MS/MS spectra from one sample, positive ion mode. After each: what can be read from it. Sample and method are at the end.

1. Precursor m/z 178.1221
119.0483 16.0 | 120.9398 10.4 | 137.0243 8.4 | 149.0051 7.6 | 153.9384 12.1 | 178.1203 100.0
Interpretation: Composition C11H16NO+; not identified further. Observed at 9.5 min.

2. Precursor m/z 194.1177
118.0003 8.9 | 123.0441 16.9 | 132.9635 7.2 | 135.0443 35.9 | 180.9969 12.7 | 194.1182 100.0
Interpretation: Precursor loses C3H9N to 135.0443. By mass alone: 123.0441 C7H7O2+. No formula scored well. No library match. Observed at 9.4 min.

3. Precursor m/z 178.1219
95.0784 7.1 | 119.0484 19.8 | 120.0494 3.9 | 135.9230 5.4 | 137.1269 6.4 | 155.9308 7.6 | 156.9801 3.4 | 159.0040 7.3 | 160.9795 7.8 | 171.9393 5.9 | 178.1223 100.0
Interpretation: Tentative composition C11H16NO+. Observed at 9.5 min.

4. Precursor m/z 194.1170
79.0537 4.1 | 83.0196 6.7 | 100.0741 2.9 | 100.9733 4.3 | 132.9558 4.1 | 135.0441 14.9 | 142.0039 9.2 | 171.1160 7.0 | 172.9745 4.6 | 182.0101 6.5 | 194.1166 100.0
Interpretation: Tentative composition C11H16NO2+. Observed at 9.5 min.

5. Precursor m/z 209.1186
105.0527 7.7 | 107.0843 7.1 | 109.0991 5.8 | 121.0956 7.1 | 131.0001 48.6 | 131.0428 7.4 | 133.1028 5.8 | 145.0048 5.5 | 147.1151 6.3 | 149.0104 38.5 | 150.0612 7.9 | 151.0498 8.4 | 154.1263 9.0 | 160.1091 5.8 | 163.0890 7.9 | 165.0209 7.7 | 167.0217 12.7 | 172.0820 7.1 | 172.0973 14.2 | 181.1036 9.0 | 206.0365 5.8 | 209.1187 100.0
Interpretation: No formula scored well. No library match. Observed at 9.7 min.

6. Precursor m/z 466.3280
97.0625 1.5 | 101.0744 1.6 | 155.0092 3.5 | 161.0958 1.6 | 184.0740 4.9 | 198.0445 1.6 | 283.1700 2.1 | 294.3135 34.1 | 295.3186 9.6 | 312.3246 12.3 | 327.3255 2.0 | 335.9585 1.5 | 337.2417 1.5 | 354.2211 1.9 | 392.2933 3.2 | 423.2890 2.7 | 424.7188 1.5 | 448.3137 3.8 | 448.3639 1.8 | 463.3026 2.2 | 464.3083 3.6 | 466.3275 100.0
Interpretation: A weak lead: LPE O-18:1, C23H48NO6P, [M+H]+. Confidence 0.67. Observed at 9.4 min.
Peaks: 466.3275 C23H49NO6P+ (precursor) | 448.3137 C23H47NO5P+ loss of H2O | 327.3255 C21H43O2+ loss of C2H6NO4P | 312.3246 C20H42NO+ loss of C3H7O5P | 294.3135 C20H40N+ loss of C3H9O6P | 161.0958 C11H13O+ | 155.0092 C3H8O5P+

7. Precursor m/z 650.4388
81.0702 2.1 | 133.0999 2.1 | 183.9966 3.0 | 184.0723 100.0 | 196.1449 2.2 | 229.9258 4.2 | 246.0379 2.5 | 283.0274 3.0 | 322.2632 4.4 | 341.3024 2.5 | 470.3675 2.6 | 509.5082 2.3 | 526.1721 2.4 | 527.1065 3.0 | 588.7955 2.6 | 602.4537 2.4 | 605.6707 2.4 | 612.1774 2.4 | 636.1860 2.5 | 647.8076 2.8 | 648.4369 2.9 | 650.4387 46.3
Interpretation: Likely the lipid PC 25:1;O (C33H64NO9P, [M+H]+). Confidence 0.74. Observed at 9.6 min.
Peaks: 184.0723 C5H15NO4P+

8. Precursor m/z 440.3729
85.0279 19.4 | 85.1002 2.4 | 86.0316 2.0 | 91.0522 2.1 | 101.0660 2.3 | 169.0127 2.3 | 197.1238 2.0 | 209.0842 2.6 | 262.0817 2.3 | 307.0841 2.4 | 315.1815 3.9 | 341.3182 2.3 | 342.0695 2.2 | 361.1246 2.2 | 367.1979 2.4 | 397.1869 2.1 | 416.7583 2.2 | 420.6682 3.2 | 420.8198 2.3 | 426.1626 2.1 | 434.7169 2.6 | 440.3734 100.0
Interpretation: Tentative composition C26H50NO4+. Observed at 9.4 min.

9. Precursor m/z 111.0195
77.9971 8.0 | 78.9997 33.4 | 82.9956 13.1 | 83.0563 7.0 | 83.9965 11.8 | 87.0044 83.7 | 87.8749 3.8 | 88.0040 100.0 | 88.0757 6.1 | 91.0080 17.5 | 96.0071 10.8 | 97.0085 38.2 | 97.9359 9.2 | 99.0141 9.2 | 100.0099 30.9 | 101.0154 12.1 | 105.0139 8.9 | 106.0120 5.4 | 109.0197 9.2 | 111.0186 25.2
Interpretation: By mass alone: 96.0071 C4H2NO2+. No formula scored well. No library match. Observed at 9.6 min.

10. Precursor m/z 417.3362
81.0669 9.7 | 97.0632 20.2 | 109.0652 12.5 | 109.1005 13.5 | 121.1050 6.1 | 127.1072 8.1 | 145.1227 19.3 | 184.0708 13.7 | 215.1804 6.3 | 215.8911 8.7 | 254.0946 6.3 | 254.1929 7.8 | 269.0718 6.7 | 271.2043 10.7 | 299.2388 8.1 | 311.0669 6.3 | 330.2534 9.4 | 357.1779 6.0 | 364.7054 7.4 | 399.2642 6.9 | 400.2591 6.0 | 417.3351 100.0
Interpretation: By mass alone: 109.1005 C8H13+. No formula scored well. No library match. Observed at 9.4 min.

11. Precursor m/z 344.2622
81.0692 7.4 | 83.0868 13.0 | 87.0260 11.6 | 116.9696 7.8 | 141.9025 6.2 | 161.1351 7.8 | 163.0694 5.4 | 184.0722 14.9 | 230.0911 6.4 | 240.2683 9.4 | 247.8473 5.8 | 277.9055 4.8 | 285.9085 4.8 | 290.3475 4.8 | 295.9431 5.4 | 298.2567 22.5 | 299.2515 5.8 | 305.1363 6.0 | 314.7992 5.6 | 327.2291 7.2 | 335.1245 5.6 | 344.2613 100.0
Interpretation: Precursor loses CH2O2 to 298.2567. By mass alone: 81.0692 C6H9+. No formula scored well. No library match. Observed at 9.6 min.

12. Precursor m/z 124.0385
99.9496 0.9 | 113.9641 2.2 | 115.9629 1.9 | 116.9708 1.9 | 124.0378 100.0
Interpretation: Composition C6H6NO2+; not identified further. This scan alone may not settle the call. Observed at 9.4 min.

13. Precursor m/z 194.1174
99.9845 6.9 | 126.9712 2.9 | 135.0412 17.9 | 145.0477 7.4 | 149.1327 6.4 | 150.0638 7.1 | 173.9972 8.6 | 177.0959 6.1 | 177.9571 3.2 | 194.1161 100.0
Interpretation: Tentative composition C11H16NO2+. Observed at 9.5 min.

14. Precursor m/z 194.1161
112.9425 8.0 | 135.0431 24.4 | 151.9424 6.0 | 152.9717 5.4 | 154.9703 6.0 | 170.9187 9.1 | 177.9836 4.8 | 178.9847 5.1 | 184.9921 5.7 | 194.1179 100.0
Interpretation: Tentative composition C11H16NO2+. This scan alone may not settle the call. Observed at 9.5 min.

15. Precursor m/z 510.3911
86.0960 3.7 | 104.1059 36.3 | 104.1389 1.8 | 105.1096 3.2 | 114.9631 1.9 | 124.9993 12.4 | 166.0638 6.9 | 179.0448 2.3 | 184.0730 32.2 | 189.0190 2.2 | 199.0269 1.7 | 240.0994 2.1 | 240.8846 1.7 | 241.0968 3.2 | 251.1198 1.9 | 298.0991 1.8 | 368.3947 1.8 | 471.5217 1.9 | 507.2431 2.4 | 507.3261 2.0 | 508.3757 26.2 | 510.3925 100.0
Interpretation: Likely formula C26H56NO6P ([M+H]+, ion C26H57NO6P+). Class: Glycerophospholipids. Confidence 0.94. Observed at 9.4 min.
Peaks: 510.3925 C26H57NO6P+ (precursor) | 241.0968 C12H18O3P+ | 184.0730 C5H15NO4P+ | 179.0448 C6H12O4P+ | 124.9993 C2H6O4P+ | 104.1059 C5H14NO+ | 86.0960 C5H12N+

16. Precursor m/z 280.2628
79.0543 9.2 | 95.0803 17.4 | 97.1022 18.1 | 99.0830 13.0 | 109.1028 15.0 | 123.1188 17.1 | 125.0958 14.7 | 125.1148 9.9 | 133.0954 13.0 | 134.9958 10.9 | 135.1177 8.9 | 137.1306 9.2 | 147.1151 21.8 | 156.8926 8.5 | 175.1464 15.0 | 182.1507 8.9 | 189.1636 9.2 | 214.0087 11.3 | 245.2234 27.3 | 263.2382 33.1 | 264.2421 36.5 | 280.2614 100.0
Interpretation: Composition C18H34NO+; not identified further. May be an in-source fragment. Observed at 9.7 min.

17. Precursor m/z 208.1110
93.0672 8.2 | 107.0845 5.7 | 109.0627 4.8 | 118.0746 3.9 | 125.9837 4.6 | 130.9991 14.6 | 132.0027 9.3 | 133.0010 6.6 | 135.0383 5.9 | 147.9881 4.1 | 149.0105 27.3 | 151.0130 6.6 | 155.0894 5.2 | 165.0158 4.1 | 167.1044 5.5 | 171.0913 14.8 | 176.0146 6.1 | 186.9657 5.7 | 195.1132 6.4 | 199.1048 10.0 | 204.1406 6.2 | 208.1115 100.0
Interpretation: No formula scored well. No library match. Observed at 9.4 min.

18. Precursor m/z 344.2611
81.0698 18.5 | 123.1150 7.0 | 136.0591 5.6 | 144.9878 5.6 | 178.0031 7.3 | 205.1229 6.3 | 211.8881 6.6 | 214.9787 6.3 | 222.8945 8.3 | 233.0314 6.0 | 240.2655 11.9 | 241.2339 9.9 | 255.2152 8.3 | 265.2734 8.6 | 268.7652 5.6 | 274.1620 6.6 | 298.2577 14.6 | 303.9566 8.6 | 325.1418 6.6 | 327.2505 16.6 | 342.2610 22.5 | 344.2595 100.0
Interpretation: Tentative composition C19H38NO2S+. This scan alone may not settle the call. Observed at 9.5 min.

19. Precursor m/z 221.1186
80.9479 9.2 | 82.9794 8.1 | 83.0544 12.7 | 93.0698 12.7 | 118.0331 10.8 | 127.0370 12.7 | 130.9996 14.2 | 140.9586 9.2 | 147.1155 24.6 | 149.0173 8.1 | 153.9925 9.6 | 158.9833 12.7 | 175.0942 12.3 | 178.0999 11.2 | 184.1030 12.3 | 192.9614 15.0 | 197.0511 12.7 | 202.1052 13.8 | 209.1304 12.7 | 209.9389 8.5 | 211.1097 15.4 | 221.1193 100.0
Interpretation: By mass alone: 93.0698 C7H9+. No formula scored well. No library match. Observed at 9.7 min.

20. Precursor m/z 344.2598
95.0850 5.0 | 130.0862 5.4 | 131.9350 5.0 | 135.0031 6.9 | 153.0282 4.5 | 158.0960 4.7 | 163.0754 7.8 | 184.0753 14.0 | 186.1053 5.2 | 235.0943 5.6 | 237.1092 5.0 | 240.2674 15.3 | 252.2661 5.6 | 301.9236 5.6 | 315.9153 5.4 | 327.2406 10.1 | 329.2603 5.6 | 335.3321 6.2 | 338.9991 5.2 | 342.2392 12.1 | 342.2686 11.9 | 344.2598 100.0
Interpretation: By mass alone: 158.0960 C11H12N+, 130.0862 C6H12NO2+, 95.0850 C7H11+. Ranked ion formulas (unconfirmed): C22H34NO2+ 0.26. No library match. Observed at 9.6 min.

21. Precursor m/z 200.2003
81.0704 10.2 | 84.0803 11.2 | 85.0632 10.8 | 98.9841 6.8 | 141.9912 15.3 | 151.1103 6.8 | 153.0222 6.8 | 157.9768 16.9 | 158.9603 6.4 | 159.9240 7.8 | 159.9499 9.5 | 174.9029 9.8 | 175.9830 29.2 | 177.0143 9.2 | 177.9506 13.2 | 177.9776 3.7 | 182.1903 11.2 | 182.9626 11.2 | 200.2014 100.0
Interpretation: Tentative composition C12H26NO+. Observed at 9.4 min.

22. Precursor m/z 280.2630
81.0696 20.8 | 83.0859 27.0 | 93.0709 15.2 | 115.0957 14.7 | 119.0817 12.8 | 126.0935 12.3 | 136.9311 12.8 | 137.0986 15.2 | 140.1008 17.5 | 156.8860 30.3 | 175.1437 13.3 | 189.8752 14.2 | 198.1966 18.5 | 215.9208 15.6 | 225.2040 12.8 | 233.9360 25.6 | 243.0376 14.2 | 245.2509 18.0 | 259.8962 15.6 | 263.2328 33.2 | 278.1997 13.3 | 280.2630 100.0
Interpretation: Tentative composition C18H34NO+. Some main peaks are unassigned, so the spectrum may be mixed. Observed at 9.6 min.

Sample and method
Organism: Mus musculus
Acquired on: maXis
Study: CalTech murine model autism study
Keywords: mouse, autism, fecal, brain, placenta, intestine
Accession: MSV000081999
